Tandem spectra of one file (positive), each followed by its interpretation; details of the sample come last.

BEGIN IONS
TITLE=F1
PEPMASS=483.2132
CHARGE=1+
180.1021 100 C10H14NO2+
86.0965 98 C5H12N+
70.0654 94 C4H8N+
84.0809 68 C5H10N+
136.0758 57 C8H10NO+
421.2121 51 C25H29N2O4+ (CH2O3 lost)
72.0810 46 C4H10N+
120.0810 37 C8H10N+
110.0714 34
116.0709 33 C5H10NO2+
129.1026 30 C6H13N2O+
156.0770 26
223.0715 21 C10H11N2O4+
241.1335 21 C15H17N2O+
465.2026 19 C26H29N2O6+ (H2O lost)
422.2146 18
153.1027 17 C8H13N2O+
91.8921 14
173.0925 13 C7H13N2O3+
84.0445 13 C4H6NO+
419.1976 12 C25H27N2O4+ (CH2O2 + H2O lost)
322.1387 12
350.2181 12
181.0980 12 C9H13N2O2+
197.1290 12 C10H17N2O2+
185.1654 11 C10H21N2O+
195.0770 11 C9H11N2O3+
206.0928 11
END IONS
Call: Ion C26H31N2O7+, likely [M+H]+ of C26H30N2O7; structure open. This scan alone may not settle the call. Eluted at 2.5 min.

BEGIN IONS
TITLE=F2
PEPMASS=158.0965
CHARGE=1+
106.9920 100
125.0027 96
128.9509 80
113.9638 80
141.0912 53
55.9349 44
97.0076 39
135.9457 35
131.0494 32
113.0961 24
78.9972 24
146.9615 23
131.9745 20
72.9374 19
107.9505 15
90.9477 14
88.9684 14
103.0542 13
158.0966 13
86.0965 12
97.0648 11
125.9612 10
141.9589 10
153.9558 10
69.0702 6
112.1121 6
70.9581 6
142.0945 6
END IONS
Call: Best ion formula, uncertain: C11H12N+. May be an in-source fragment. Some main peaks are unassigned, so the spectrum may be mixed. Eluted at 2.4 min.

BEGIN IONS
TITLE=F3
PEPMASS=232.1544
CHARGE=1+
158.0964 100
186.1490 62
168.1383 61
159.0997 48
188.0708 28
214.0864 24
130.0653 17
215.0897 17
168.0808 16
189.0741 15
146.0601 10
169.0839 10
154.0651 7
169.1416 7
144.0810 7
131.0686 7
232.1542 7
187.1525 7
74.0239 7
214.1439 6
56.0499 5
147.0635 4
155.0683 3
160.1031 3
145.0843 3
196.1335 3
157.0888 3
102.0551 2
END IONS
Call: Ion formula C11H22NO4+; adduct and structure open. Eluted at 2.3 min.

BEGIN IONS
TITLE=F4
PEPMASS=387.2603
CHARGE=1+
86.0965 100 C5H12N+
84.0809 43 C5H10N+
89.0597 38
72.0810 37 C4H10N+
70.0654 34 C4H8N+
130.1230 21 C7H16NO+
116.0707 19 C5H10NO2+
129.1024 16 C6H13N2O+
133.0861 15
199.1804 13 C11H23N2O+
136.0760 12 C8H10NO+
130.0866 11 C6H12NO2+
260.1648 10 C16H22NO2+
148.1122 10 C10H14N+
126.0915 9 C7H12NO+
120.0809 9 C8H10N+
132.1020 9 C6H14NO2+
124.0759 9 C7H10NO+
180.1018 8 C10H14NO2+
207.1130 7 C11H15N2O2+
56.0500 7 C3H6N+
159.0919 6 C10H11N2+
132.0808 6 C9H10N+
162.0757 6 C6H12NO4+
210.1125 6 C11H16NO3+
166.0860 6 C9H12NO2+
84.0445 6 C4H6NO+
118.0864 6 C5H12NO2+
END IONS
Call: Best ion formula, uncertain: C18H35N4O5+. Another ion of the same compound would help confirm this. Eluted at 2.5 min.

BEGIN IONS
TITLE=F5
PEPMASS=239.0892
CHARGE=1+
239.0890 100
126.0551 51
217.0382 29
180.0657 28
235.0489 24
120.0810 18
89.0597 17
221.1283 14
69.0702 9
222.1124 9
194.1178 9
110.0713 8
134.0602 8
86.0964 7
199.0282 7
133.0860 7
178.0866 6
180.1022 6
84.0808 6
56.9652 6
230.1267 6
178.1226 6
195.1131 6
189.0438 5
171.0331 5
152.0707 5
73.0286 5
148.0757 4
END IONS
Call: Fragments with one fitting formula: 133.0860 C6H13O3+, 120.0810 C8H10N+, 110.0713 C5H8N3+, 89.0597 C4H9O2+, 86.0964 C5H12N+, 84.0808 C5H10N+, 73.0286 C3H5O2+, 69.0702 C5H9+. No confident formula. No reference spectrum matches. Eluted at 2.4 min.

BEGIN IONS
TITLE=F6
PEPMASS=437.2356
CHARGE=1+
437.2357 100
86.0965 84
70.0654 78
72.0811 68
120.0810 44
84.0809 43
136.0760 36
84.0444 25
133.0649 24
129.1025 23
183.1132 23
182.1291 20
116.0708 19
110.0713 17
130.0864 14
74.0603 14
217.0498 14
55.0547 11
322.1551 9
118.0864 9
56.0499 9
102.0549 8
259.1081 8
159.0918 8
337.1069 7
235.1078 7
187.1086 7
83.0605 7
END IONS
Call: Fragments with one fitting formula: 159.0918 C10H11N2+, 136.0760 C8H10NO+, 130.0864 C6H12NO2+, 129.1025 C6H13N2O+, 120.0810 C8H10N+, 118.0864 C5H12NO2+, 116.0708 C5H10NO2+, 110.0713 C5H8N3+, 102.0549 C4H8NO2+, 86.0965 C5H12N+, 84.0809 C5H10N+, 84.0444 C4H6NO+, 83.0605 C4H7N2+, 74.0603 C3H8NO+, 72.0811 C4H10N+, 70.0654 C4H8N+, 56.0499 C3H6N+, 55.0547 C4H7+. Formula candidates: C16H33N6O8+ 0.22. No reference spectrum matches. Eluted at 2.5 min.

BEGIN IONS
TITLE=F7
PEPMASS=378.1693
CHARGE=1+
201.1237 100 C9H17N2O3+
86.0965 47 C5H12N+
150.0585 22 C5H12NO2S+
70.0654 19 C4H8N+
229.1182 16 C10H17N2O4+
170.0925 16 C7H12N3O2+
84.0809 15 C5H10N+
120.0809 13 C8H10N+
116.0706 13 C5H10NO2+
104.0529 13 C4H10NS+
72.0810 11 C4H10N+
202.1274 8
166.0861 8 C9H12NO2+
56.0499 8 C3H6N+
183.1129 8 C9H15N2O2+
133.0321 8 C5H9O2S+
218.0963 6 C8H16N3O2S+
141.1025 5 C7H13N2O+
138.0916 4 C8H12NO+
88.0393 4 C3H6NO2+
129.1023 4 C6H13N2O+
84.0444 4 C4H6NO+
234.1237 4
156.1018 4
223.1079 3
130.0864 3
132.1022 3
235.1074 3
END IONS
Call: Ion C15H28N3O6S+, likely [M+H]+ of C15H27N3O6S; structure open. Likely class: Polypeptides. Eluted at 2.3 min.
Chance of each structure for C15H27N3O6S [M+H]+: Asp-Leu-Met, CSCCC(NC(=O)C(CC(C)C)NC(=O)C(N)CC(=O)O)C(=O)O, p=10% | none of these, p=90%

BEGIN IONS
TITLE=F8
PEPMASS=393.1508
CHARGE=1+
70.0654 100 C4H8N+
120.0809 85 C8H10N+
86.0965 77 C5H12N+
84.0809 73 C5H10N+
72.0810 50 C4H10N+
282.1424 48
116.0708 45 C5H10NO2+
149.0234 43 C8H5O3+
261.0986 32 C12H13N4O3+
215.0926 31 C11H11N4O+
216.0878 31 C10H10N5O+
166.0864 31 C9H12NO2+
300.1087 25 C14H14N5O3+ (C2H7NO3 lost)
129.1024 24 C6H13N2O+
136.0759 20 C8H10NO+
150.0267 19
169.0584 16
118.0862 16 C5H12NO2+
183.1494 15
233.1649 13 C14H21N2O+
110.0713 13 C5H8N3+
181.0973 12 C9H13N2O2+
249.1233 12 C13H17N2O3+
279.1330 11 C12H17N5O3+•
231.1124 11 C13H15N2O2+
132.1021 11 C6H14NO2+
84.0444 10 C4H6NO+
211.1446 9
END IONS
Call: Best ion formula, uncertain: C16H21N6O6+. Eluted at 2.4 min.
Chance of each structure for C16H20N6O6 [M+H]+: COC(=O)NC(C(=O)OC)C(O)Cc1c(C)nc2n(C)c3nc[nH]c3c(=O)n12, p=52% | none of these, p=48%

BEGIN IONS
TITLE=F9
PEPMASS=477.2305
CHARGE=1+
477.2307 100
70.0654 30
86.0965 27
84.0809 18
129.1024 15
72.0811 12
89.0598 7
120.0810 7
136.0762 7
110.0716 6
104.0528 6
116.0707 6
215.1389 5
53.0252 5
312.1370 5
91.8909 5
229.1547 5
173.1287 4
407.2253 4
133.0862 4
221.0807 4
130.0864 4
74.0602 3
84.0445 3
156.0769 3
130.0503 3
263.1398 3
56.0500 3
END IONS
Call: Best ion formula, uncertain: C25H34NO8+. The selected precursor is its M+1 isotope peak. Eluted at 2.5 min.

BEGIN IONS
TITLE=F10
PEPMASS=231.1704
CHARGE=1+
72.0810 100 C4H10N+
86.0965 36 C5H12N+
214.1439 12 C11H20NO3+ (NH3 lost)
132.1021 7 C6H14NO2+ (C5H9NO lost)
196.1336 6 C11H18NO2+ (H2O + NH3 lost)
55.0547 6 C4H7+
231.1702 5 C11H23N2O3+ precursor
73.0844 4
194.1179 4
62.0605 3
185.1650 3
87.0998 2
126.0915 2
212.1282 1
195.1213 1
END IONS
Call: Ion C11H23N2O3+, likely [M+H]+ of C11H22N2O3; structure open. Likely class: Carboxylic acids and derivatives. Eluted at 2.5 min.
Chance of each structure for C11H22N2O3 [M+H]+: Valylleucine, CC(C)CC(NC(=O)C(N)C(C)C)C(=O)O, p=17% | ValylIsoleucine, CCC(C)C(NC(=O)C(N)C(C)C)C(=O)O, p=11% | none of these, p=72%

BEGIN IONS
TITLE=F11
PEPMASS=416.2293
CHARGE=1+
86.0965 100 C5H12N+
70.0654 62 C4H8N+
110.0714 57 C5H8N3+
72.0811 38 C4H10N+
215.1391 33 C10H19N2O3+
84.0809 28 C5H10N+
229.1545 27 C11H21N2O3+
251.1504 25 C12H19N4O2+
129.1024 16 C6H13N2O+
120.0809 15 C8H10N+
223.1554 15 C11H19N4O+
132.1020 13 C6H14NO2+
187.1447 13 C9H19N2O2+
116.0709 11 C5H10NO2+
201.1233 10 C9H17N2O3+
253.1525 9
111.0442 9 C6H7O2+
101.0710 9 C4H9N2O+
230.1581 8
178.1341 8 C10H16N3+
143.1181 8 C7H15N2O+
204.0634 8
203.1391 7 C9H19N2O3+
229.1184 7 C10H17N2O4+
130.0866 6 C6H12NO2+
104.0529 6
84.0445 6 C4H6NO+
118.0864 6 C5H12NO2+
END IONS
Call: [M+H]+ of C21H29N5O4; a weak lead is CC(C)CC(NC(=O)C(N)Cc1cnc[nH]1)C(=O)NC(Cc1ccccc1)C(=O)O or something close to it. Likely class: Polypeptides. Eluted at 2.4 min.
Chance of each structure for C21H29N5O4 [M+H]+: CC(C)CC(NC(=O)C(N)Cc1cnc[nH]1)C(=O)NC(Cc1ccccc1)C(=O)O, p=13% | CC(C)CC(N)C(=O)NC(Cc1cnc[nH]1)C(=O)NC(Cc1ccccc1)C(=O)O, p=9% | CCC(C)C(NC(=O)C(N)Cc1cnc[nH]1)C(=O)NC(Cc1ccccc1)C(=O)O, p=6% | none of these, p=72%

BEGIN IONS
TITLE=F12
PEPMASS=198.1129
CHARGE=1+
152.0707 100 C8H10NO2+ (C2H6O lost)
181.0762 39
128.9509 28
135.0806 20 C9H11O+ (CH5NO2 lost)
106.9920 15
158.0030 14
198.1127 14 C10H16NO3+ precursor
153.0740 13
107.0855 12 C8H11+ (C2H5NO3 lost)
152.1070 12 C9H14NO+ (CH2O2 lost)
139.1121 12 C9H15O+ (CHNO2 lost)
158.9613 11
124.0762 10 C7H10NO+ (C3H6O2 lost)
135.9459 10
125.0028 9
146.9618 8
74.0968 7 C4H12N+
69.0703 7 C5H9+
105.0702 6 C8H9+ (C2H7NO3 lost)
127.0758 6 C7H11O2+ (C3H5NO lost)
93.0702 6 C7H9+
140.0712 6 C7H10NO2+ (C3H6O lost)
101.0598 5 C5H9O2+ (C5H7NO lost)
88.9685 5
180.1029 5 C10H14NO2+ (H2O lost)
107.9505 5
153.1278 5
138.0918 5 C8H12NO+ (C2H4O2 lost)
END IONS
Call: Best ion formula, uncertain: C10H16NO3+. Eluted at 2.4 min.

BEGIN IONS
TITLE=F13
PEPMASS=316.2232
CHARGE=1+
86.0965 100 C5H12N+
157.1336 80 C8H17N2O+
158.1539 60 C9H20NO+
70.0654 37 C4H8N+
120.0808 31 C8H10N+
84.0808 25 C5H10N+
144.0809 22 C10H10N+
185.1287 20 C9H17N2O2+
72.0810 19 C4H10N+
129.1023 17 C6H13N2O+
270.1234 16
169.0764 13 C11H9N2+
298.1197 13
84.0446 12 C4H6NO+
132.1022 11 C6H14NO2+
116.0709 11 C5H10NO2+
158.1177 10 C8H16NO2+
85.0287 9 C4H5O2+
158.1373 9
187.1448 7 C9H19N2O2+
130.0866 7 C6H12NO2+
121.0844 7
170.1543 7 C10H20NO+
81.0700 6 C6H9+
156.1381 6 C9H18NO+
112.0758 6 C6H10NO+
87.0999 6
114.0915 6 C6H12NO+
END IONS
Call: Ion C15H30N3O4+, likely [M+H]+ of C15H29N3O4; structure open. This scan alone may not settle the call. Eluted at 2.5 min.

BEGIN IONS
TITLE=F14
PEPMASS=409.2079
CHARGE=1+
136.0760 100 C8H10NO+
250.1185 54 C12H16N3O3+
251.1025 45 C12H15N2O4+
86.0965 40 C5H12N+
129.1024 32 C6H13N2O+
84.0809 29 C5H10N+
233.0919 19 C12H13N2O3+
146.0603 16 C9H8NO+
70.0654 14 C4H8N+
85.0396 14 C3H5N2O+
132.1022 12 C6H14NO2+
278.1133 12 C13H16N3O4+
72.0810 12 C4H10N+
120.0809 11 C8H10N+
188.0708 11 C11H10NO2+
251.1216 8
279.0971 7 C13H15N2O5+
191.0816 6 C10H11N2O2+
295.1651 6 C15H23N2O4+
110.0715 6 C5H8N3+
130.0865 6 C6H12NO2+
137.0793 6
116.0706 5 C5H10NO2+
85.0843 5
221.1286 5 C12H17N2O2+
130.1059 5
84.0445 5 C4H6NO+
107.0492 5 C7H7O+
END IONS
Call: Ion C19H29N4O6+, likely [M+H]+ of C19H28N4O6; structure open. Likely class: Polypeptides. Eluted at 2.4 min.
Chance of each structure for C19H28N4O6 [M+H]+: Asn-Tyr-Ile, CCC(C)C(NC(=O)C(Cc1ccc(O)cc1)NC(=O)C(N)CC(N)=O)C(=O)O, p=10% | Asn-Tyr-Leu, CC(C)CC(NC(=O)C(Cc1ccc(O)cc1)NC(=O)C(N)CC(N)=O)C(=O)O, p=7% | none of these, p=83%

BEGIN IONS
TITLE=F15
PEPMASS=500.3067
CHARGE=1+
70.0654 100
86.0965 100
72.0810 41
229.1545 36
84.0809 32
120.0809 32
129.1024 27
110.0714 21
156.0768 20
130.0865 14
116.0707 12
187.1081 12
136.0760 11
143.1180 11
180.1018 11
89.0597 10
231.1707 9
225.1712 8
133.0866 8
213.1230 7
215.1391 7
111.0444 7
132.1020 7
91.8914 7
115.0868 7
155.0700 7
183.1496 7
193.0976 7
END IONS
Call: Fragments with one fitting formula: 156.0768 C6H10N3O2+, 155.0700 C8H11O3+, 143.1180 C7H15N2O+, 136.0760 C8H10NO+, 133.0866 C6H13O3+, 132.1020 C6H14NO2+, 130.0865 C6H12NO2+, 129.1024 C6H13N2O+, 120.0809 C8H10N+, 116.0707 C5H10NO2+, 115.0868 C5H11N2O+, 111.0444 C6H7O2+, 110.0714 C5H8N3+, 89.0597 C4H9O2+, 86.0965 C5H12N+, 84.0809 C5H10N+, 72.0810 C4H10N+, 70.0654 C4H8N+. No confident formula. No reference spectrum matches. Eluted at 2.5 min.

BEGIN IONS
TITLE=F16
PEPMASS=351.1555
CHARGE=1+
170.0813 100 C8H12NO3+
182.0815 94 C9H12NO3+
86.0965 34 C5H12N+
164.0706 34 C9H10NO2+
84.0809 32 C5H10N+
194.0815 26 C10H12NO3+
159.1127 24 C7H15N2O2+
290.1498 20
166.0863 19 C9H12NO2+
120.0809 17 C8H10N+
72.0811 15 C4H10N+
70.0654 14 C4H8N+
136.0760 14 C8H10NO+
185.0712 14 C11H9N2O+
244.0970 13 C14H14NO3+
124.0761 12 C7H10NO+
130.0864 11 C6H12NO2+
180.1024 9 C10H14NO2+
287.1391 9 C16H19N2O3+ (CH2O2 + H2O lost)
148.0762 9 C9H10NO+
239.1378 9
168.0659 9 C8H10NO3+
291.1530 9
183.0852 8
152.0711 8 C8H10NO2+
171.0850 8
193.0979 7 C10H13N2O2+
233.0927 7 C12H13N2O3+
END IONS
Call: Ion C17H23N2O6+, likely [M+H]+ of C17H22N2O6; structure open. This scan alone may not settle the call. Eluted at 2.5 min.

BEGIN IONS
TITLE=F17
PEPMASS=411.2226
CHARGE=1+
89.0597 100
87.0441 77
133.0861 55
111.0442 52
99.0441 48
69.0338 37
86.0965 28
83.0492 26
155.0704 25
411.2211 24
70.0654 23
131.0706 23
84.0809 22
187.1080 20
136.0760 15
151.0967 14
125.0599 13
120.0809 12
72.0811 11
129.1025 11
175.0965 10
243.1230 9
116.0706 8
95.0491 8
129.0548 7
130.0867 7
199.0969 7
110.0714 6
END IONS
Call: Fragments with one fitting formula: 155.0704 C8H11O3+, 151.0967 C6H15O4+, 136.0760 C8H10NO+, 133.0861 C6H13O3+, 131.0706 C6H11O3+, 130.0867 C6H12NO2+, 129.1025 C6H13N2O+, 129.0548 C6H9O3+, 125.0599 C7H9O2+, 120.0809 C8H10N+, 116.0706 C5H10NO2+, 111.0442 C6H7O2+, 110.0714 C5H8N3+, 99.0441 C5H7O2+, 95.0491 C6H7O+, 89.0597 C4H9O2+, 87.0441 C4H7O2+, 86.0965 C5H12N+, 84.0809 C5H10N+, 83.0492 C5H7O+, 72.0811 C4H10N+, 70.0654 C4H8N+, 69.0338 C4H5O+. No confident formula. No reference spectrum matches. Eluted at 2.4 min.

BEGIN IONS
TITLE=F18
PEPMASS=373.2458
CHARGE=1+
86.0965 100 C5H12N+
132.1022 58 C6H14NO2+
197.1288 36 C10H17N2O2+
196.1448 25 C10H18N3O+
355.2339 14 C17H31N4O4+ (H2O lost)
214.1552 13 C10H20N3O2+
215.1391 13 C10H19N2O3+
89.0597 12
224.1393 11 C11H18N3O2+
84.0444 11 C4H6NO+
242.1499 10 C11H20N3O3+
129.0661 9 C5H9N2O2+
83.0605 7 C4H7N2+
133.0862 7
225.1232 7 C11H17N2O3+
70.0654 6 C4H8N+
141.0662 5 C6H9N2O2+
84.0808 5 C5H10N+
87.0998 5
120.0810 5 C8H10N+
111.0442 4 C6H7O2+
245.1859 4 C12H25N2O3+
101.0710 4 C4H9N2O+
87.0441 4 C4H7O2+
243.1338 4
133.1054 3
72.0810 3
198.1323 3
END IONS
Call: [M+H]+ of C17H32N4O5; a weak lead is Gln-Leu-Ile, CCC(C)C(NC(=O)C(CC(C)C)NC(=O)C(N)CCC(N)=O)C(=O)O or something close to it. Likely class: Carboxylic acids and derivatives. Eluted at 2.6 min.

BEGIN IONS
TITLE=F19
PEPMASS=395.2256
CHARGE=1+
86.0965 100 C5H12N+
395.2266 49 C17H32N4NaO5+ precursor
136.0760 38 C8H10NO+
282.1423 36 C11H21N3NaO4+
89.0597 35
84.0809 30 C5H10N+
72.0810 26 C4H10N+
132.1021 20 C6H14NO2+
249.0873 19
70.0654 18 C4H8N+
133.0861 16
235.1442 16 C13H19N2O2+
120.0809 14 C8H10N+
111.0441 14 C6H7O2+
169.0584 12 C5H10N2NaO3+
87.0441 12 C4H7O2+
130.0866 11 C6H12NO2+
116.0707 10 C5H10NO2+
110.0714 10 C5H8N3+
180.1019 8 C10H14NO2+
236.1369 7 C10H19N3NaO2+
156.0765 7 C6H10N3O2+
129.1022 6 C6H13N2O+
141.1023 6 C7H13N2O+
195.1232 6 C8H19O5+
152.0318 6 C5H7NNaO3+
169.0977 5 C8H13N2O2+
251.1505 5 C12H19N4O2+
END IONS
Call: Ion C17H32N4NaO5+, likely [M+Na]+ of C17H32N4O5; structure open. Eluted at 2.6 min.

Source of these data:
Organism or sample type: Homo sapiens
MS platform: Q Exactive
Preparation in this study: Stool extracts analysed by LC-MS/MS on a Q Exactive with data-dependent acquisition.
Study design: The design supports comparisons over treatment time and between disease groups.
Sample: time: week 3; material: feces; clinical group: Crohn's disease
Data set: Untargeted Metabolomics Samples UCSD
Tags: untargeted metabolomics, LCMS
